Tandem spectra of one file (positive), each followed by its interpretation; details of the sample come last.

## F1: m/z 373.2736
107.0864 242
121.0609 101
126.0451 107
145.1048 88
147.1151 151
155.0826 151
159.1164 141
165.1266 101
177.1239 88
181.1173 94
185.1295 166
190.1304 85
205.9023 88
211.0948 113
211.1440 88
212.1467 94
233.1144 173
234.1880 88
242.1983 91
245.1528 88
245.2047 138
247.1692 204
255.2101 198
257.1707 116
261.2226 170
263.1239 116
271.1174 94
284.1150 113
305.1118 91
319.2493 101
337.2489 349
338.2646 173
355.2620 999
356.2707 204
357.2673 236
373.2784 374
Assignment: Ion formula C24H37O3+; adduct and structure open. tR 5.0 min.

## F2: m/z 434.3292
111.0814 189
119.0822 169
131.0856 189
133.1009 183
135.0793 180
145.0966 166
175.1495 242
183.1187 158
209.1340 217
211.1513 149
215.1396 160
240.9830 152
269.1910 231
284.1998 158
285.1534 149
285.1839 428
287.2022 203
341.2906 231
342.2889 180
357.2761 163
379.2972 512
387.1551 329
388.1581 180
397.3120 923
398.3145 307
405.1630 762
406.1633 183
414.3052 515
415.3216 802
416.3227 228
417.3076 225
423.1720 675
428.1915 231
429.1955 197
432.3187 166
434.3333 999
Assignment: By mass alone: 145.0966 C6H13N2O2+, 133.1009 C10H13+, 131.0856 C10H11+. Formula: undetermined. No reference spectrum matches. tR 5.2 min.

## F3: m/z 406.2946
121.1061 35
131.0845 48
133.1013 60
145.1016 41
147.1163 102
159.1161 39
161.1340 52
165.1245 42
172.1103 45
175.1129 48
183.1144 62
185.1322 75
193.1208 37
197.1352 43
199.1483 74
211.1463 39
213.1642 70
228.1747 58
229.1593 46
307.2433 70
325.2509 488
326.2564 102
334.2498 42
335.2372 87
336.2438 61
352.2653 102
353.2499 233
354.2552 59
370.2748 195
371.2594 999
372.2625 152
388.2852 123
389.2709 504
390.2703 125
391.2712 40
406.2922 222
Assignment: Ion formula C24H40NO4+; adduct and structure open. This scan alone may not settle the call. tR 5.1 min.

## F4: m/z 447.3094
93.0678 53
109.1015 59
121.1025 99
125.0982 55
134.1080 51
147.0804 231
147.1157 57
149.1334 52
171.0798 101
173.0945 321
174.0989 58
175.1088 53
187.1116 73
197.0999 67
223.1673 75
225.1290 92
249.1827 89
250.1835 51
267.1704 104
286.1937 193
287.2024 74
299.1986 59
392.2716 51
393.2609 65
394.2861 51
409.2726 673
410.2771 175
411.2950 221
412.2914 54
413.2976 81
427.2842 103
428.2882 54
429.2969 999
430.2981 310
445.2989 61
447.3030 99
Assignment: Ion formula probably C27H43O5+. tR 4.9 min.

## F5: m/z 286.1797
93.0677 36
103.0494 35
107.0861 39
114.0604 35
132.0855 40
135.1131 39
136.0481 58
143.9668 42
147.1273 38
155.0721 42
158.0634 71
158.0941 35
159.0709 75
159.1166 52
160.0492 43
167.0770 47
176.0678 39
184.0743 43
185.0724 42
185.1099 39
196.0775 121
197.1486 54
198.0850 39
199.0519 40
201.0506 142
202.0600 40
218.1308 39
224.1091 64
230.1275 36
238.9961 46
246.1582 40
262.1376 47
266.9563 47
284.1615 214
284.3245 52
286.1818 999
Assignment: By mass alone: 159.1166 C12H15+. Formula: undetermined. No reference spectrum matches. tR 5.0 min.

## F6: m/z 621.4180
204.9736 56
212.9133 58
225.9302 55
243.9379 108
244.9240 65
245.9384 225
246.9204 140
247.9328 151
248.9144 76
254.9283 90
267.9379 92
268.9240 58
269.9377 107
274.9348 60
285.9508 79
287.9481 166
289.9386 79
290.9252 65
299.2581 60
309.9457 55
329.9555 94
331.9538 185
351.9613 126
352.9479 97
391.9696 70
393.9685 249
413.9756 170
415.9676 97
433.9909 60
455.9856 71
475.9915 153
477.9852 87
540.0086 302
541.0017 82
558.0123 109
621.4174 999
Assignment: Ion formula probably C30H62NaO11+. This ion alone may not settle the call. Some main peaks are unassigned, so the spectrum may be mixed. tR 5.0 min.

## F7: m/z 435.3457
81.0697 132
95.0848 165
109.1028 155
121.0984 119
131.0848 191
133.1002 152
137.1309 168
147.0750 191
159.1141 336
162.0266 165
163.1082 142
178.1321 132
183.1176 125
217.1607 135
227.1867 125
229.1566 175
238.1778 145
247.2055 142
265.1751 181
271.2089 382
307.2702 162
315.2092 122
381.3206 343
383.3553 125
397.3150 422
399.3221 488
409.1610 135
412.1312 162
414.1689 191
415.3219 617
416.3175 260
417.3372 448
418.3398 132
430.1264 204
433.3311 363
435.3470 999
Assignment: Ion formula C27H47O4+; adduct and structure open. tR 5.0 min.

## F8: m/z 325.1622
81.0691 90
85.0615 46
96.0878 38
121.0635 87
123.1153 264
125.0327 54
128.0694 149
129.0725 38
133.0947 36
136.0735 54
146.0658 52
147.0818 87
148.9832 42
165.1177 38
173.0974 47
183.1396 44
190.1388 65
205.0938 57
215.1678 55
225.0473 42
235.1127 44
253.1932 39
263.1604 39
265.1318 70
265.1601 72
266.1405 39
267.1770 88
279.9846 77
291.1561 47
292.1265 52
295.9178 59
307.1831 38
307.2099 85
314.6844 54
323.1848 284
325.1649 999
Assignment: By mass alone: 81.0691 C6H9+. Formula: undetermined. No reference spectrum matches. tR 5.0 min.

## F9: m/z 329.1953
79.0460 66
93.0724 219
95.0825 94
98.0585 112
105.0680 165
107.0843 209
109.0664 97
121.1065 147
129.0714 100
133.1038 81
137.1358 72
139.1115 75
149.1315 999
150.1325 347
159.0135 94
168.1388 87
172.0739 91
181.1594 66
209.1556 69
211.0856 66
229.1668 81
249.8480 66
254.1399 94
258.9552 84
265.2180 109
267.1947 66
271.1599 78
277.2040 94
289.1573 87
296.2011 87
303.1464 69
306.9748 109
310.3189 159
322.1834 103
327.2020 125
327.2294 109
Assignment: Ion formula probably C17H29O6+. tR 5.2 min.

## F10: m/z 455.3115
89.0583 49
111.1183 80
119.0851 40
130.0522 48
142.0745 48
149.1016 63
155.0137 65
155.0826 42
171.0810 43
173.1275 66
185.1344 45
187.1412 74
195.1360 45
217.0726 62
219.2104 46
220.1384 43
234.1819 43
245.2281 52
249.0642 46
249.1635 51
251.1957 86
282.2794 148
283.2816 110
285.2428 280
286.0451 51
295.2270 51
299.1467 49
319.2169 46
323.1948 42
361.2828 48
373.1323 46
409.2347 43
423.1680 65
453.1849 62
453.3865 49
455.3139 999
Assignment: Ion formula probably C27H44NaO4+. This ion alone may not settle the call. tR 5.2 min.

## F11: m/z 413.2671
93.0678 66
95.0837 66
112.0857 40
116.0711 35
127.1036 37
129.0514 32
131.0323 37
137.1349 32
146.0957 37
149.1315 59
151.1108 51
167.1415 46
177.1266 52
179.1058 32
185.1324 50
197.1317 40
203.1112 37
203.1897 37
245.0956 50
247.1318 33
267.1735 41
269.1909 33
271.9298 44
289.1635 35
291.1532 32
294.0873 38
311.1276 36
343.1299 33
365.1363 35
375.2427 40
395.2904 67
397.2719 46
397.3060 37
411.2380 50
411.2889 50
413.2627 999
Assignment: Ion formula probably C24H38NaO4+. This scan alone may not settle the call. tR 5.1 min.

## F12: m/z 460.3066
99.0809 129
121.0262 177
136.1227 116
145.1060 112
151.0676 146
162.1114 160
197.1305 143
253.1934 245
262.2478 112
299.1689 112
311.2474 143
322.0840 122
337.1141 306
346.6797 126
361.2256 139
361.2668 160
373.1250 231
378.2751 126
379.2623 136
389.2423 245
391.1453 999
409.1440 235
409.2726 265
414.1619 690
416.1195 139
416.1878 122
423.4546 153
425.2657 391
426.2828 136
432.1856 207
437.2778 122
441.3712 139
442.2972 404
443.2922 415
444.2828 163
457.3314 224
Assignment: Ion formula probably C27H42NO5+. This scan alone may not settle the call. Some main peaks are unassigned, so the spectrum may be mixed. tR 5.0 min.

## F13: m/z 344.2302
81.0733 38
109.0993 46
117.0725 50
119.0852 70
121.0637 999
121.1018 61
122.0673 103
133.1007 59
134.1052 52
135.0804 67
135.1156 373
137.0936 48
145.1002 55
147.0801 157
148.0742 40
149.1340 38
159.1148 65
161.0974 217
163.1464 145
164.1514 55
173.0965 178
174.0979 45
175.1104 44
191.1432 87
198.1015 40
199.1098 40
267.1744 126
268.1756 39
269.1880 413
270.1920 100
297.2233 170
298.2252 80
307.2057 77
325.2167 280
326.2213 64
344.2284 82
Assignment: By mass alone: 145.1002 C11H13+, 135.1156 C10H15+, 135.0804 C9H11O+, 133.1007 C10H13+, 119.0852 C9H11+. Formula: undetermined. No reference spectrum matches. tR 5.0 min.

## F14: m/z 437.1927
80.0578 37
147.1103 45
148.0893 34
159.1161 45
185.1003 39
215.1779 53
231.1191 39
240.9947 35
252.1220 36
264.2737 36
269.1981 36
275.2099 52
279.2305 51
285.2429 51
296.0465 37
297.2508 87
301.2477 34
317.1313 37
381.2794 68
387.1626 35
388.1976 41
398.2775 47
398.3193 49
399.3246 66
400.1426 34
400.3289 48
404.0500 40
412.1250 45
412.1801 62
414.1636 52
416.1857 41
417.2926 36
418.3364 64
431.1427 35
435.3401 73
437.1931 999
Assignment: Ion formula probably C24H30NaO6+. This scan alone may not settle the call. tR 5.2 min.

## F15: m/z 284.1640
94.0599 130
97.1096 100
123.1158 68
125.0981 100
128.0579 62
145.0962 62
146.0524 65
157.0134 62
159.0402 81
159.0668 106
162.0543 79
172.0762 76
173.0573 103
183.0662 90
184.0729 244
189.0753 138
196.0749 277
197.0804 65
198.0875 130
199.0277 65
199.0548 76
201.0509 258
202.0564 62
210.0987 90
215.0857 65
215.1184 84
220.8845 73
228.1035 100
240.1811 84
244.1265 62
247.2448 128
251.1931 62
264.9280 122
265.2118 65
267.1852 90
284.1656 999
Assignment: By mass alone: 123.1158 C9H15+. Formula: undetermined. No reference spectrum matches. tR 4.9 min.

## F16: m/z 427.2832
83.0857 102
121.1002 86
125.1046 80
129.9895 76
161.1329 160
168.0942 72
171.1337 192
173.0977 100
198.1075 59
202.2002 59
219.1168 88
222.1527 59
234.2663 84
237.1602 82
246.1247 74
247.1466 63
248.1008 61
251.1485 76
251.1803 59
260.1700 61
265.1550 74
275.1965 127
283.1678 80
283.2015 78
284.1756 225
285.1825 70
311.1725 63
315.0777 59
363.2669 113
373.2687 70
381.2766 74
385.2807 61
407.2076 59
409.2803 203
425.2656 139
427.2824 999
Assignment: Ion formula probably C27H39O4+. This scan alone may not settle the call. tR 5.0 min.

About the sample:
Organism or sample type: Homo sapiens
Mass spectrometer: maXis impact HD
Study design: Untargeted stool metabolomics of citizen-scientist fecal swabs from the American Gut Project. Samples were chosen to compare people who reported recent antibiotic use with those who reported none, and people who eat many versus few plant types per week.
Material: stool (fecal swab)
Extract: 90% ethanol-water
Method: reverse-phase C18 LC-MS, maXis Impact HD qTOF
Title: American Gut Phase 1 - Metabolomics
